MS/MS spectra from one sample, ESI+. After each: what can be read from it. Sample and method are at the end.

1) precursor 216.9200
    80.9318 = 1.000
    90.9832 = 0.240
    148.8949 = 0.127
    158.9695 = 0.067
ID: Reads as inorganic or metal-containing ion. This scan alone may not settle the call. Confidence 0.78. Retention time: 105 s.

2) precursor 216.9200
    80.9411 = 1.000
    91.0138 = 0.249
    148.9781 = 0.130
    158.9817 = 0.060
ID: Reads as inorganic or metal-containing ion. Confidence 0.65. Retention time: 107 s.

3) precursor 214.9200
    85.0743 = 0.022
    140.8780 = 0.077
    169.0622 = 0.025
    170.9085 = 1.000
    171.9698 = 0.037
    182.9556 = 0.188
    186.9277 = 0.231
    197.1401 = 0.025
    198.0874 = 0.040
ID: Reads as inorganic or metal-containing ion. Confidence 0.80. Retention time: 96 s.

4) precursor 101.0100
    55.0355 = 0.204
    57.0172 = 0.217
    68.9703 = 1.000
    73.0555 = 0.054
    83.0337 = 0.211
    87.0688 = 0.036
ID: Reads as inorganic or metal-containing ion. This scan alone may not settle the call. Confidence 0.78. Retention time: 88 s.

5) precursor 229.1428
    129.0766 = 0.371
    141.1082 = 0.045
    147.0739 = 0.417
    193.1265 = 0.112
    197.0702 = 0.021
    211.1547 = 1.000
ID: The ion is C12H21O4+. This scan alone may not settle the call. Much of the strong signal is not assigned to this ion. Retention time: 84 s.

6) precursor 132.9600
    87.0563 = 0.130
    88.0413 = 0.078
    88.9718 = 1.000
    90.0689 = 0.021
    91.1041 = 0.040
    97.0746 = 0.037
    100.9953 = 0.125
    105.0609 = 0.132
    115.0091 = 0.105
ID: Reads as inorganic or metal-containing ion. This scan alone may not settle the call. Confidence 0.78. Retention time: 83 s.

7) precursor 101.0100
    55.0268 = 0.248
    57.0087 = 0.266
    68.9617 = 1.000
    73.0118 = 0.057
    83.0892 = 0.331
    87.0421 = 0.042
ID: Reads as inorganic or metal-containing ion. This scan alone may not settle the call. Confidence 0.78. Retention time: 88 s.

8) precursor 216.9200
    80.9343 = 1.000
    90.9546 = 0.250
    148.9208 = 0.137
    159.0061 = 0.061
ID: Reads as inorganic or metal-containing ion. This scan alone may not settle the call. Confidence 0.78. Retention time: 104 s.

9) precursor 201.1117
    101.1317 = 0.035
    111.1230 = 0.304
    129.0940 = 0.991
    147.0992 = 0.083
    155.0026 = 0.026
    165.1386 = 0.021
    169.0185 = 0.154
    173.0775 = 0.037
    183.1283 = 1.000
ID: Best ion formula, uncertain: C10H17O4+. This scan alone may not settle the call. Much of the strong signal is not assigned to this ion. Retention time: 82 s.

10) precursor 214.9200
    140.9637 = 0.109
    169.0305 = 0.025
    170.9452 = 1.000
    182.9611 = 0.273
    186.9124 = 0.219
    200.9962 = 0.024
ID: Reads as inorganic or metal-containing ion. This scan alone may not settle the call. Confidence 0.78. Retention time: 93 s.

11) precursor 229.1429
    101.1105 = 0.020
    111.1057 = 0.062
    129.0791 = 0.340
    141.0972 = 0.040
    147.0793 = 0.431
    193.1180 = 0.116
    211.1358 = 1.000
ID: The ion is C12H21O4+. Retention time: 83 s.

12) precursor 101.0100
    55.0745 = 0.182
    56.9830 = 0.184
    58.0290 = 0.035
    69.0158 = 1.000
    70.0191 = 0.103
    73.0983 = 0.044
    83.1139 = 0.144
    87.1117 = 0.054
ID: Reads as inorganic or metal-containing ion. This scan alone may not settle the call. Confidence 0.78. Retention time: 97 s.

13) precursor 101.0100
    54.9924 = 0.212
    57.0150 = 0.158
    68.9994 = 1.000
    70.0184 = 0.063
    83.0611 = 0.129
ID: Reads as inorganic or metal-containing ion. This scan alone may not settle the call. Confidence 0.78. Retention time: 97 s.

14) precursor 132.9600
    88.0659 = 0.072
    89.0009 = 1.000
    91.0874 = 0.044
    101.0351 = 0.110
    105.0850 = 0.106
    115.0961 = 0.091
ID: Reads as inorganic or metal-containing ion. This scan alone may not settle the call. Confidence 0.78. Retention time: 82 s.

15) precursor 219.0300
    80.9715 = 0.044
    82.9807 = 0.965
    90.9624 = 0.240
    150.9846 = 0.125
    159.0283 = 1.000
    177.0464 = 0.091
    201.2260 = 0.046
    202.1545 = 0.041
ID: Reads as inorganic or metal-containing ion. This scan alone may not settle the call. Confidence 0.78. Retention time: 107 s.

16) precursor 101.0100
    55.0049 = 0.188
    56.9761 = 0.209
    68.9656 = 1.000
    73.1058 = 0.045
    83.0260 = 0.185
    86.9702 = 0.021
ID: Reads as inorganic or metal-containing ion. Confidence 0.80. Retention time: 90 s.

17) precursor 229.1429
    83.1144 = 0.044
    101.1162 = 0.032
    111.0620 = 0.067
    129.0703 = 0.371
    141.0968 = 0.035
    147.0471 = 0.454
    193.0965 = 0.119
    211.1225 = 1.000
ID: Best ion formula, uncertain: C12H21O4+. This scan alone may not settle the call. Much of the strong signal is not assigned to this ion. Retention time: 81 s.

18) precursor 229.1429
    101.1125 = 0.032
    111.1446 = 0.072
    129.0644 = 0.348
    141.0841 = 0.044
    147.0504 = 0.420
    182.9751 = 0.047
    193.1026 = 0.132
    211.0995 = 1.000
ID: Best ion formula, uncertain: C12H21O4+. This scan alone may not settle the call. Much of the strong signal is not assigned to this ion. Retention time: 85 s.

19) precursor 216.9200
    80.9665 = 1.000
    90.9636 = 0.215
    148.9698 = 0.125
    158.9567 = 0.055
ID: Reads as inorganic or metal-containing ion. Confidence 0.80. Retention time: 103 s.

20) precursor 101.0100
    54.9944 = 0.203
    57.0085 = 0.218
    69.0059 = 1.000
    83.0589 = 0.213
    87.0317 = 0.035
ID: Reads as inorganic or metal-containing ion. This scan alone may not settle the call. Confidence 0.78. Retention time: 89 s.

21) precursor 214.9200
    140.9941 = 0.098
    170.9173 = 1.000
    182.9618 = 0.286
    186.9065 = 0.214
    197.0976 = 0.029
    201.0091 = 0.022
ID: Reads as inorganic or metal-containing ion. Confidence 0.80. Retention time: 94 s.

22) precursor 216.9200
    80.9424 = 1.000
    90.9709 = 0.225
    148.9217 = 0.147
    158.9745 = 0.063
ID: Reads as inorganic or metal-containing ion. Confidence 0.65. Retention time: 104 s.

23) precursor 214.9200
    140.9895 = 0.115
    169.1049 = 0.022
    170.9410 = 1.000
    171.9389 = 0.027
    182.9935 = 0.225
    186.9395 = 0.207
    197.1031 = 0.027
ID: Reads as inorganic or metal-containing ion. This scan alone may not settle the call. Confidence 0.78. Retention time: 95 s.

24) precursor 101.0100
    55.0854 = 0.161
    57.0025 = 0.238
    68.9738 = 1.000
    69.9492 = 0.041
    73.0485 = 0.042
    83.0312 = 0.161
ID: Reads as inorganic or metal-containing ion. This scan alone may not settle the call. Confidence 0.78. Retention time: 92 s.

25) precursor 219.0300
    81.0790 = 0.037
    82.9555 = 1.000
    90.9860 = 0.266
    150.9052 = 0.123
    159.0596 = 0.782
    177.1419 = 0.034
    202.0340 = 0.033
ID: Reads as inorganic or metal-containing ion. This scan alone may not settle the call. Confidence 0.78. Retention time: 105 s.

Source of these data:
Organism or sample type: Homo sapiens
Mass spectrometer: LTQ Orbitrap Velos (Thermo Scientific)
Run details: material: maternal plasma
Data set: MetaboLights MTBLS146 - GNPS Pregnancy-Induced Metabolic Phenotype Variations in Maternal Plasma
